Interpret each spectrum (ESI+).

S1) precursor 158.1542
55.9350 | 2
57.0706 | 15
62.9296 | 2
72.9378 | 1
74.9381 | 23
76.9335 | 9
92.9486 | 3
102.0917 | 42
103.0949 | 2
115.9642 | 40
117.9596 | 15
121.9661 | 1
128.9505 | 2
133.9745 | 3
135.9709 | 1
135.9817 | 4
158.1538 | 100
The ion is C9H20NO+. This scan alone may not settle the call. Elutes at 2.7 min.

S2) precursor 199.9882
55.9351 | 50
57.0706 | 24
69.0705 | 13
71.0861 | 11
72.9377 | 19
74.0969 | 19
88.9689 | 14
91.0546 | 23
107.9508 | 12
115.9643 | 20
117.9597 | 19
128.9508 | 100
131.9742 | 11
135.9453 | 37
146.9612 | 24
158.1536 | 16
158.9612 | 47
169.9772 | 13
Reads as inorganic or metal-containing ion. Elutes at 2.7 min.

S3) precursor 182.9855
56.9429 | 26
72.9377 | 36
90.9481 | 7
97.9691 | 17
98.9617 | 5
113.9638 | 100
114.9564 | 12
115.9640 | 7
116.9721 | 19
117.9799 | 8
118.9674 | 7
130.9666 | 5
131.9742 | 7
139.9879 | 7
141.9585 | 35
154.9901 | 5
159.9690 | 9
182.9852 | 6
Reads as inorganic or metal-containing ion. Elutes at 2.8 min.

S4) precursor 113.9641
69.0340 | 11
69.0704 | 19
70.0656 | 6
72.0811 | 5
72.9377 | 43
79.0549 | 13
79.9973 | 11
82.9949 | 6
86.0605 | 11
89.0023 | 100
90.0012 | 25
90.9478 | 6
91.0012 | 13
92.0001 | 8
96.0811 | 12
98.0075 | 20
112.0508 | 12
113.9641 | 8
Reads as inorganic or metal-containing ion. This scan alone may not settle the call. Elutes at 2.8 min.

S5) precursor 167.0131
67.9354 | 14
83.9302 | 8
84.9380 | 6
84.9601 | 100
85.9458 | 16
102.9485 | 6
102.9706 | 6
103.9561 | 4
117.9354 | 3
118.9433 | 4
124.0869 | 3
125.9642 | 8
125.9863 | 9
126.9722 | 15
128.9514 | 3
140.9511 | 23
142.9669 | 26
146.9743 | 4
Reads as inorganic or metal-containing ion. Elutes at 2.8 min.

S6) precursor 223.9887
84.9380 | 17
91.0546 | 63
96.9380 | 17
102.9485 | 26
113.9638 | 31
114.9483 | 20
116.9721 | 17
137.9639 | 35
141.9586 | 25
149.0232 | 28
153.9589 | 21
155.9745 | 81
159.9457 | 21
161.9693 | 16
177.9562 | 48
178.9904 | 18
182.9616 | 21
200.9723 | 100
Reads as inorganic or metal-containing ion. Elutes at 2.8 min.

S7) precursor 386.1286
70.0657 | 39 "C4H8N+"
106.0652 | 12 "C7H8N+"
108.0448 | 15 "C6H6NO+"
115.0867 | 41 "C5H11N2O+"
116.0705 | 6 "C5H10NO2+"
153.0031 | 12
155.0185 | 6
156.0113 | 9 "C6H6NO2S+"
157.0477 | 8
171.0138 | 18
214.0840 | 6
215.0922 | 8
229.1080 | 82 "C12H13N4O+"
230.1149 | 22
231.1241 | 23 "C12H15N4O+"
369.3099 | 10
384.3948 | 7
386.1271 | 100 "C18H20N5O3S+ precursor"
C18H20N5O3S+; most likely C18H19N5O3S as [M+H]+. No structure assigned. Elutes at 2.8 min.

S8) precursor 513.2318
57.0705 | 2 "C4H9+"
86.0968 | 1
95.0857 | 2 "C7H11+"
184.0736 | 2 "C9H12O4+•"
195.0627 | 15 "C8H12NaO4+"
196.0662 | 2
213.0730 | 9 "C8H14NaO5+"
237.1094 | 10 "C11H18NaO4+"
281.0993 | 14 "C12H18NaO6+"
282.1024 | 1
299.1094 | 14
300.1140 | 2
323.1458 | 14 "C15H24NaO6+"
324.1484 | 3
367.1357 | 2 "C16H24NaO8+"
385.1477 | 4 "C16H26NaO9+"
409.1824 | 7 "C19H30NaO8+"
513.2302 | 100 "C23H38NaO11+ precursor"
C23H38NaO11+; most likely C23H38O11 as [M+Na]+. No structure assigned. This ion alone may not settle the call. Elutes at 2.8 min.

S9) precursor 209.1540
57.0706 | 3 "C4H9+"
68.9432 | 2
81.0704 | 2 "C6H9+"
84.9601 | 7
85.0288 | 2 "C4H5O2+"
95.0859 | 3 "C7H11+"
103.0544 | 2 "C8H7+"
115.9642 | 2
117.9597 | 9
124.0519 | 12 "C7H8O2+•"
125.0606 | 3 "C7H9O2+ loss of C6H12"
125.9863 | 2
131.0490 | 2
149.0596 | 2
153.1275 | 2 "C10H17O+ loss of C3H4O"
153.9589 | 2
155.9752 | 2
209.1534 | 100 "C13H21O2+ precursor"
Best ion formula, uncertain: C13H21O2+. Elutes at 2.9 min.

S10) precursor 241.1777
55.0549 | 2 "C4H7+"
57.0705 | 6 "C4H9+"
58.0659 | 1
67.0546 | 2 "C5H7+"
69.0704 | 3 "C5H9+"
71.0860 | 2 "C5H11+"
79.0547 | 1 "C6H7+"
81.0703 | 4 "C6H9+"
83.0861 | 3 "C6H11+"
91.0546 | 1
95.0856 | 4 "C7H11+"
107.0857 | 1 "C8H11+"
109.1012 | 2 "C8H13+"
113.9640 | 1
123.1165 | 1 "C9H15+"
129.0475 | 1
223.1689 | 1
241.1770 | 100 "C12H26NaO3+ precursor"
C12H26NaO3+; most likely C12H26O3 as [M+Na]+. No structure assigned. Elutes at 2.9 min.

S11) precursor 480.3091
55.0550 | 16 "C4H7+"
57.0342 | 7 "C3H5O+"
57.0705 | 14 "C4H9+"
62.0607 | 20 "C2H8NO+"
67.0548 | 15 "C5H7+"
69.0705 | 19 "C5H9+"
79.0548 | 7 "C6H7+"
81.0704 | 14 "C6H9+"
83.0860 | 14 "C6H11+"
86.0967 | 9 "C5H12N+"
93.0704 | 7 "C7H9+"
95.0858 | 15 "C7H11+"
97.1016 | 8 "C7H13+"
104.1073 | 8 "C5H14NO+"
109.1018 | 8 "C8H13+"
308.2939 | 8
339.2886 | 100
340.2923 | 23
The ion is C23H47NO7P+. Class: Glycerophospholipids. Elutes at 3.0 min.

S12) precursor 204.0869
57.0704 | 7 "C4H9+"
60.0450 | 19 "C2H6NO+"
72.9376 | 21
84.0448 | 31 "C4H6NO+"
96.0446 | 27 "C5H6NO+"
97.0285 | 8 "C5H5O2+"
98.0603 | 24 "C5H8NO+"
113.9638 | 100
121.0283 | 9 "C7H5O2+ loss of CH9NO3"
126.0550 | 46 "C6H8NO2+ loss of C2H6O3"
131.9739 | 13
138.0549 | 38 "C7H8NO2+ loss of CH6O3"
144.0654 | 52 "C6H10NO3+ loss of C2H4O2"
149.0231 | 65
154.9901 | 24
168.0654 | 7 "C8H10NO3+ loss of 2 H2O"
186.0765 | 13 "C8H12NO4+ loss of H2O"
189.1138 | 8
The ion is C8H14NO5+. Class: Organooxygen compounds. May be an in-source fragment. Elutes at 3.0 min.

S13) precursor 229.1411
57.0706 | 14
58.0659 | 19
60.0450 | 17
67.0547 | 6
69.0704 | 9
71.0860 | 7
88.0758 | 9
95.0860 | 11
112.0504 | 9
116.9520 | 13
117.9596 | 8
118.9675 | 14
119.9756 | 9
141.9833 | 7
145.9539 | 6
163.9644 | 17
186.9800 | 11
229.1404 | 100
Best ion formula, uncertain: C10H22NaO4+. This ion alone may not settle the call. Elutes at 3.1 min.

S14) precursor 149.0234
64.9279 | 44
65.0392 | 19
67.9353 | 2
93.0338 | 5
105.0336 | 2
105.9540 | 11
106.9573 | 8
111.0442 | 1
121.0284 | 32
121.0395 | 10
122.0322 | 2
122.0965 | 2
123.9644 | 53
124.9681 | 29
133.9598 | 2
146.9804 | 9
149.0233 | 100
The ion is C8H5O3+. Elutes at 3.1 min.

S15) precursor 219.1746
57.0706 | 29 "C4H9+"
58.0740 | 1
91.0546 | 1
93.0702 | 1
105.0702 | 2 "C8H9+"
119.0858 | 4 "C9H11+"
121.1012 | 2 "C9H13+ loss of C6H10O"
123.0803 | 1 "C8H11O+ loss of C7H12"
133.1014 | 2 "C10H13+ loss of C5H10O"
135.0803 | 2 "C9H11O+ loss of C6H12"
135.1166 | 1 "C10H15+ loss of C5H8O"
146.1089 | 1
161.1322 | 2 "C12H17+ loss of C3H6O"
163.1117 | 5 "C11H15O+ loss of C4H8"
177.1270 | 1
203.1430 | 7 "C14H19O+ loss of CH4"
204.1463 | 1
219.1741 | 100 "C15H23O+ precursor"
[M+H-H2O]+ of C15H24O2; best candidate, uncertain: 3,5-Di-tert-butyl-4-hydroxybenzyl alcohol, CC(C)(C)c1cc(CO)cc(C(C)(C)C)c1O. Class: Benzene and substituted derivatives. Elutes at 3.1 min.
Ranked candidates: 3,5-Di-tert-butyl-4-hydroxybenzyl alcohol, CC(C)(C)c1cc(CO)cc(C(C)(C)C)c1O as [M+H-H2O]+: 52% | C=C1C=C(C(C)(C)C)C(=O)C(C(C)(C)C)=C1 as [M+H]+: 5% | other: 43%

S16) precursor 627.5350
55.0549 | 27 "C4H7+"
57.0706 | 78 "C4H9+"
67.0548 | 73 "C5H7+"
69.0705 | 29 "C5H9+"
71.0861 | 54 "C5H11+"
79.0547 | 47 "C6H7+"
81.0704 | 62 "C6H9+"
85.1016 | 29 "C6H13+"
91.0546 | 80 "C7H7+"
93.0702 | 39 "C7H9+"
95.0859 | 63 "C7H11+"
105.0701 | 42 "C8H9+"
109.1014 | 25 "C8H13+"
119.0857 | 31 "C9H11+"
133.1011 | 20 "C10H13+"
341.3041 | 100
342.3084 | 21
627.5336 | 59 "C41H71O4+ precursor"
Best ion formula, uncertain: C41H71O4+. Elutes at 3.1 min.

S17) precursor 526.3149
57.0706 | 39 "C4H9+"
60.0450 | 22 "C2H6NO+"
71.0861 | 31 "C5H11+"
81.0704 | 16 "C6H9+"
85.1017 | 15 "C6H13+"
86.0968 | 25 "C5H12N+"
88.0397 | 75 "C3H6NO2+"
95.0858 | 14 "C7H11+"
98.9845 | 43 "H4O4P+"
104.1072 | 48 "C5H14NO+"
106.0500 | 36 "C3H8NO3+"
124.9997 | 15 "C2H6O4P+"
155.0102 | 31 "C3H8O5P+"
184.0732 | 56 "C5H15NO4P+"
341.3040 | 100
342.3071 | 26
421.2709 | 23 "C21H42O6P+"
524.3729 | 13
The ion is C24H49NO9P+. Class: Glycerophospholipids. Elutes at 3.1 min.

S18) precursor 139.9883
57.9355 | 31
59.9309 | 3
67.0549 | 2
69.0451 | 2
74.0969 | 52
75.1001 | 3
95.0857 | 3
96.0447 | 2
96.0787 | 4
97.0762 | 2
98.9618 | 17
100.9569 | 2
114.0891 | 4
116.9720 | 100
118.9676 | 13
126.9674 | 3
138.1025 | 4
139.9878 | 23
Reads as inorganic or metal-containing ion. Elutes at 3.1 min.

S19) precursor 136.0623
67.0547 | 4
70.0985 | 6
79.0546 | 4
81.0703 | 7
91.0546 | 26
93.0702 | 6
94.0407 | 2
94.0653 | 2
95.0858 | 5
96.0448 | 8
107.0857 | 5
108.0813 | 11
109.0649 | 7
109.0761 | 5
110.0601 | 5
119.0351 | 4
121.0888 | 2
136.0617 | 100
The ion is C5H6N5+. This scan alone may not settle the call. Elutes at 3.1 min.

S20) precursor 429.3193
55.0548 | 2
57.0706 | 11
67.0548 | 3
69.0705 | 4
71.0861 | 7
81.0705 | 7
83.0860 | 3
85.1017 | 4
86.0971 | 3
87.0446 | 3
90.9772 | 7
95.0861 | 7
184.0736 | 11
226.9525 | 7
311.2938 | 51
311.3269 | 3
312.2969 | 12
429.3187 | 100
Small ions: 95.0861 C7H11+, 86.0971 C5H12N+, 85.1017 C6H13+, 83.0860 C6H11+, 81.0705 C6H9+, 71.0861 C5H11+, 69.0705 C5H9+, 67.0548 C5H7+, 57.0706 C4H9+. Elutes at 3.2 min.

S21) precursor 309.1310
57.0704 | 4 "C4H9+"
67.0549 | 7 "C5H7+"
69.0703 | 4 "C5H9+"
76.0396 | 4
81.0703 | 6 "C6H9+"
90.9768 | 4
95.0857 | 4 "C7H11+"
108.0444 | 4
121.0284 | 15 "C7H5O2+"
123.0440 | 2 "C7H7O2+"
151.0391 | 4 "C8H7O3+"
156.0766 | 4
167.0336 | 7 "C8H7O4+"
197.0444 | 8 "C9H9O5+"
238.0860 | 2
290.0865 | 8
307.3076 | 3
309.1303 | 100 "C14H22NaO6+ precursor"
Best ion formula, uncertain: C14H22NaO6+. Elutes at 3.2 min.

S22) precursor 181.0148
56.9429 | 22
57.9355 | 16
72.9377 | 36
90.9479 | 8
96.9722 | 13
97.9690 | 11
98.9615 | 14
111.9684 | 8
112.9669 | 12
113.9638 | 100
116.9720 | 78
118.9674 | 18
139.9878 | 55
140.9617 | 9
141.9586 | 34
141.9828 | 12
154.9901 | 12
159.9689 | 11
Reads as inorganic or metal-containing ion. Elutes at 3.2 min.

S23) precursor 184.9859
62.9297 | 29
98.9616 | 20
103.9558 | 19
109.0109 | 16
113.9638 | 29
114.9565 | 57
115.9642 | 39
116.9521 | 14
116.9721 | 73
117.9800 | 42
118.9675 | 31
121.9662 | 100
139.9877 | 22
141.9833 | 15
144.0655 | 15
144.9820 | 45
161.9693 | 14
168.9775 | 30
Reads as inorganic or metal-containing ion. Elutes at 3.2 min.

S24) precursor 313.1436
55.0549 | 4 "C4H7+"
57.0706 | 14 "C4H9+"
67.0548 | 2
69.0706 | 3
71.0863 | 8 "C5H11+"
81.0704 | 5 "C6H9+"
83.0856 | 3
85.1014 | 5 "C6H13+"
88.0218 | 4
90.9772 | 11
91.0546 | 100 "C7H7+"
92.0579 | 7
95.0858 | 5 "C7H11+"
149.0232 | 31 "C8H5O3+"
212.1064 | 4
268.0961 | 25
311.2547 | 6
311.2913 | 3
Likely Benzyl butyl phthalate, CCCCOC(=O)c1ccccc1C(=O)OCc1ccccc1 or a close isomer (C19H20O4, [M+H]+). Class: Benzene and substituted derivatives. Elutes at 3.2 min.
Ranked candidates for C19H20O4 [M+H]+: Benzyl butyl phthalate, CCCCOC(=O)c1ccccc1C(=O)OCc1ccccc1: 35% | other: 65%

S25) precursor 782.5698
55.0550 | 3
58.0658 | 3
60.0815 | 18 "C3H10N+"
67.0548 | 3
71.0735 | 3
73.0290 | 12 "C3H5O2+"
81.0703 | 3
86.0969 | 17 "C5H12N+"
95.0858 | 3
104.1073 | 100 "C5H14NO+"
105.1105 | 8
124.9998 | 4
132.1019 | 17 "C6H14NO2+"
146.9816 | 7 "C2H5NaO4P+"
178.1071 | 2
184.0732 | 17
264.2680 | 5
780.6337 | 8
Best ion formula, uncertain: C42H82NNaO8P+. Class: Glycerophospholipids. This scan alone may not settle the call. Elutes at 3.2 min.

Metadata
Mass spectrometer: Q Exactive Plus
Method: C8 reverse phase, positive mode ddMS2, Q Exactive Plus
Run type: blank
Study: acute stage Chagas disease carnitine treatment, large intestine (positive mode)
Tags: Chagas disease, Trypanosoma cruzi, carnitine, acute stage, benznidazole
